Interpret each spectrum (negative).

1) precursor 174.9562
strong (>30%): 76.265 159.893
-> Likely inorganic or metal-containing ion. This scan alone may not settle the call. Elutes at 225 s. CE 10.

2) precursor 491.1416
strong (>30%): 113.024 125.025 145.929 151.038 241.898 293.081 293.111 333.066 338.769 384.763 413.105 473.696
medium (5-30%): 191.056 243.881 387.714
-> Unknown. Elutes at 246 s. CE 10.

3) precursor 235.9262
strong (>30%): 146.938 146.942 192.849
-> Likely inorganic or metal-containing ion. This scan alone may not settle the call. Elutes at 229 s. CE 10.

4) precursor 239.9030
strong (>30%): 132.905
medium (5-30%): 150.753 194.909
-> Likely inorganic or metal-containing ion. This scan alone may not settle the call. Elutes at 242 s. CE 10.

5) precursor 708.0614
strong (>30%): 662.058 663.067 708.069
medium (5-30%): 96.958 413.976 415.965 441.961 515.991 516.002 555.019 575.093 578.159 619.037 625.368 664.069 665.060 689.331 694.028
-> Precursor loses HNCO to 665.060, CH2O2 to 662.058. Elutes at 255 s. CE 10.

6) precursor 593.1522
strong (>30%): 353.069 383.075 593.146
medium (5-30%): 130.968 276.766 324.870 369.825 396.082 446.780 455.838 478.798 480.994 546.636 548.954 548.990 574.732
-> Ranked ion formulas (unconfirmed): C33H25N2O9- 0.11. Elutes at 230 s. CE 10.

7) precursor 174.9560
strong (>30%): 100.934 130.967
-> Likely inorganic or metal-containing ion. This scan alone may not settle the call. Elutes at 270 s. CE 10.

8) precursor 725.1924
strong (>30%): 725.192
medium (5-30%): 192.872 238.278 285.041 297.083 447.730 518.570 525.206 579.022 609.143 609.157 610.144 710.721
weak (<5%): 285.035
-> Ranked ion formulas (unconfirmed): C38H33N2O13- 0.09. Elutes at 254 s. CE 10.

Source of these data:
Acquired on: Waters SYNAPT G2-S
